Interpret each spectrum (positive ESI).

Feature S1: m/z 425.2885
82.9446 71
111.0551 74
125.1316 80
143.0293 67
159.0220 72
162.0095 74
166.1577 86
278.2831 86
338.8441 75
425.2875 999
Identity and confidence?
Best ion formula, uncertain: C22H42NaO6+. This scan alone may not settle the call. RT = 418 s

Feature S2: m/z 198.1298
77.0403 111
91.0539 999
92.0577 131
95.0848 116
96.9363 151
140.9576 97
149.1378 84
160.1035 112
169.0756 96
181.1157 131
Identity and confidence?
Unassigned. RT = 415 s

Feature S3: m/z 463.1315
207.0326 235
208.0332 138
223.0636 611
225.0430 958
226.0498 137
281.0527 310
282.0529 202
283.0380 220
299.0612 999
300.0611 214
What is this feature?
Not annotated. RT = 410 s

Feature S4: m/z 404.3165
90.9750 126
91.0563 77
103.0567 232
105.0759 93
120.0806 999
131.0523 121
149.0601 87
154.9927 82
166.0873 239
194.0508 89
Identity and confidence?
Tentatively Phe-C16:0, CCCCCCCCCCCCCCCC(=O)NC(Cc1ccccc1)C(=O)O or a related isomer (C25H41NO3, [M+H]+). Likely class: Carboxylic acids and derivatives. RT = 422 s.
Ranked candidates for C25H41NO3 [M+H]+: Phe-C16:0, CCCCCCCCCCCCCCCC(=O)NC(Cc1ccccc1)C(=O)O 52% | not listed 48%

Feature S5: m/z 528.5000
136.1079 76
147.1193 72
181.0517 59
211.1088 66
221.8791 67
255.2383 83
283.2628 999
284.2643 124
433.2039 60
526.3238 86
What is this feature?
Best ion formula, uncertain: C32H66NO4+. RT = 408 s

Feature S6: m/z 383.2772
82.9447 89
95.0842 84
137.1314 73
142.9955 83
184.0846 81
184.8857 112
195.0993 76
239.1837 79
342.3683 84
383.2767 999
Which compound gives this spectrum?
Best ion formula, uncertain: C22H39O5+. This scan alone may not settle the call. RT = 418 s

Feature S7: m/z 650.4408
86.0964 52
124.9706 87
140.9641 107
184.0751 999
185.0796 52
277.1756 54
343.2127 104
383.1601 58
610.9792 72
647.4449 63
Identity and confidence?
Probably PC 25:1;O, C33H64NO9P, as [M+H]+. RT = 408 s

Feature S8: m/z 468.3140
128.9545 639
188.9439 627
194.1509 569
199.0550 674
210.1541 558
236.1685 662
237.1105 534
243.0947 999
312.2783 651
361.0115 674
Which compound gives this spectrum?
Best ion formula, uncertain: C29H42NO4+. This scan alone may not settle the call. Some main peaks are unassigned, so the spectrum may be mixed. RT = 415 s

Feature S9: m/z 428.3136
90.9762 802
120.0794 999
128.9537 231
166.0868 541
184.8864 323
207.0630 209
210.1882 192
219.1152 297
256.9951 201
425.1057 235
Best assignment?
Best ion formula, uncertain: C27H42NO3+. RT = 415 s

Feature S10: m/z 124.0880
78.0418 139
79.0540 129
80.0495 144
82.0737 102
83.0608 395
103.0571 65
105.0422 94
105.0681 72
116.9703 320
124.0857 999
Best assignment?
Best ion formula, uncertain: C6H10N3+. This scan alone may not settle the call. RT = 419 s

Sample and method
Sample origin: Enterococcus faecium
Instrument: maXis
Preparation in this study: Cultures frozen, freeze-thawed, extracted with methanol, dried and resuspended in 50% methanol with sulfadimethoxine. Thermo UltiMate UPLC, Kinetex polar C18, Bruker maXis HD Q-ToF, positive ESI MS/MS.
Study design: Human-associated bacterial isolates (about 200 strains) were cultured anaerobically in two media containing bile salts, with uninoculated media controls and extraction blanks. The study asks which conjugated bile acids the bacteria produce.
Strain: Enterococcus faecium ERV165
Medium: fecal culture medium with bile salts
Material: bacterial culture
Method: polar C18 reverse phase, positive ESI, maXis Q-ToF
Time: 72 h anaerobic incubation
Extract: methanol
Dataset: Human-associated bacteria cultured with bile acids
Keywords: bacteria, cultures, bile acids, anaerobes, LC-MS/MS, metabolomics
